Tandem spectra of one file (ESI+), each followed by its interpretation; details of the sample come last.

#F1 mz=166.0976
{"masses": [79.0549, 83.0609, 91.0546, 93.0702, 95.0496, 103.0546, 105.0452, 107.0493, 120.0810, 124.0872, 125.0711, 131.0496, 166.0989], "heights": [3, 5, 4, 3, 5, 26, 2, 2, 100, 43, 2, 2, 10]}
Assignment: C8H12N3O+; most likely C8H11N3O as [M+H]+. No structure assigned. The spectrum may be mixed. Observed at 1.3 min. Collision energy 57.

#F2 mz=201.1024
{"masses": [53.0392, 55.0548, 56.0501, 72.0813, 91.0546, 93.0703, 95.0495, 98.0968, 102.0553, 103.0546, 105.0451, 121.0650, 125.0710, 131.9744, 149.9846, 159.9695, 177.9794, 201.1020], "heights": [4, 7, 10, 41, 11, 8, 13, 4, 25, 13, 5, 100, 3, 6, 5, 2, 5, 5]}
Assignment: Ion formula probably C12H13N2O+. Confidence 0.66. The spectrum may be mixed. Observed at 1.3 min. Collision energy 57.
Annotated peaks: 53.0392 C4H5+; 55.0548 C4H7+; 56.0501 C3H6N+; 91.0546 C7H7+; 93.0703 C7H9+; 95.0495 C6H7O+; 103.0546 C8H7+; 105.0451 C6H5N2+; 121.0650 C8H9O+; 201.1020 C12H13N2O+ precursor

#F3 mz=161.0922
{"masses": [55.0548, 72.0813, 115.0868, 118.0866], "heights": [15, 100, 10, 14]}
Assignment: Likely N-carbamoyl-valine, CC(C)C(NC(N)=O)C(=O)O (C6H12N2O3, [M+H]+). Confidence 0.80. Observed at 1.4 min. Collision energy 57.
Annotated peaks: 55.0548 C4H7+; 72.0813 C4H10N+ valine immonium; 115.0868 C5H11N2O+; 118.0866 C5H12NO2+
Structure candidates for C6H12N2O3 [M+H]+, most likely first: 0.80 N-carbamoyl-valine, CC(C)C(NC(N)=O)C(=O)O; 0.20 other

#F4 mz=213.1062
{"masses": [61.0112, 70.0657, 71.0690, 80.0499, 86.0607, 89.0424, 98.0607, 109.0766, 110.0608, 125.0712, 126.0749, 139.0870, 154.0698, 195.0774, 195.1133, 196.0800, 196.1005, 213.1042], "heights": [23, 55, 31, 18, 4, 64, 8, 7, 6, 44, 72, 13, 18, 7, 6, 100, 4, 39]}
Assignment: Composition C9H14N3O3+; not identified further. The selected precursor is its M+1 isotope peak. Observed at 1.4 min. Collision energy 57.

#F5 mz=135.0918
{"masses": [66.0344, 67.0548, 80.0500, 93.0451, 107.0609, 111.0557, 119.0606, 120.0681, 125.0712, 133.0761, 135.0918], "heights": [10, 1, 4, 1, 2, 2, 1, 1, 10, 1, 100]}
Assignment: C8H11N2+; most likely C8H10N2 as [M+H]+. No structure assigned. Confidence 0.83. Observed at 1.4 min. Collision energy 57.
Annotated peaks: 66.0344 C4H4N+; 67.0548 C5H7+; 80.0500 C5H6N+; 93.0451 C5H5N2+; 107.0609 C6H7N2+; 119.0606 C7H7N2+; 120.0681 C7H8N2+•; 135.0918 C8H11N2+ precursor
Structure candidates for C8H10N2 [M+H]+, most likely first: 0.13 5,6,7,8-tetrahydroquinoxaline, c1cnc2c(n1)CCCC2; 0.06 2-Allyl-6-methylpyrazine, C=CCc1cncc(C)n1; 0.81 other

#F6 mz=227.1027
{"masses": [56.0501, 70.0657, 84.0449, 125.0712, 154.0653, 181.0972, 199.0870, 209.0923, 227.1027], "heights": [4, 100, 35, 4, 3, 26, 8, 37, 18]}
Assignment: Tentatively Cyclo(Pro-Glu), O=C(O)CCC1NC(=O)C2CCCN2C1=O or a related isomer (C10H14N2O4, [M+H]+). Confidence 0.59. Observed at 1.4 min. Collision energy 57.
Annotated peaks: 70.0657 C4H8N+; 84.0449 C4H6NO+; 181.0972 C9H13N2O2+; 209.0923 C10H13N2O3+; 227.1027 C10H15N2O4+ precursor
Structure candidates for C10H14N2O4 [M+H]+, most likely first: 0.59 Cyclo(Pro-Glu), O=C(O)CCC1NC(=O)C2CCCN2C1=O; 0.03 CC(C(=O)O)N1CC(=O)N2CCCC2C1=O; 0.38 other

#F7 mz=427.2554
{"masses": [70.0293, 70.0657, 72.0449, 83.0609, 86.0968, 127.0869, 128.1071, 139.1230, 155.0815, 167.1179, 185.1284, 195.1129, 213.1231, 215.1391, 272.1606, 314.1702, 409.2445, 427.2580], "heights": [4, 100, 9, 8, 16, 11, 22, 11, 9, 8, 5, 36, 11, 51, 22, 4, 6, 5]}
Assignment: C20H35N4O6+; most likely C20H34N4O6 as [M+H]+. No structure assigned. Confidence 0.89. Observed at 1.4 min. Collision energy 57.
Annotated peaks: 70.0657 C4H8N+; 72.0449 C3H6NO+; 83.0609 C4H7N2+; 86.0968 C5H12N+; 127.0869 C6H11N2O+; 128.1071 C7H14NO+; 139.1230 C8H15N2+; 155.0815 C7H11N2O2+; 167.1179 C9H15N2O+; 185.1284 C9H17N2O2+; 195.1129 C10H15N2O2+; 213.1231 C10H17N2O3+; 215.1391 C10H19N2O3+; 272.1606 C12H22N3O4+; 427.2580 C20H35N4O6+ precursor
Structure candidates for C20H34N4O6 [M+H]+, most likely first: 0.12 CC(=O)NC(CC(C)C)C(=O)NCC(=O)N1CCCC1C(=O)NC(C(=O)O)C(C)C (in silico); 0.88 other

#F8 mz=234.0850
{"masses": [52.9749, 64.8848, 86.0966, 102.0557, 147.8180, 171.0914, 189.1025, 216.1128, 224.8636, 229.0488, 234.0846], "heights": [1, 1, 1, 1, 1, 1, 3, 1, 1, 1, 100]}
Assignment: Composition C9H13N3NaO3+; not identified further. This ion alone may not settle the call. Observed at 1.4 min. Collision energy 57.

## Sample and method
Acquired on: Thermo Q Exactive HF hybrid Orbitrap
This injection: run type: medium control; dose: 20 µM; material: bacterial growth medium; medium: Brain Heart Infusion; treatment: vehicle (DMSO); chromatography: HILIC; ACQUITY UPLC BEH Amide (150 x 2.1mm,1.7um)
Project: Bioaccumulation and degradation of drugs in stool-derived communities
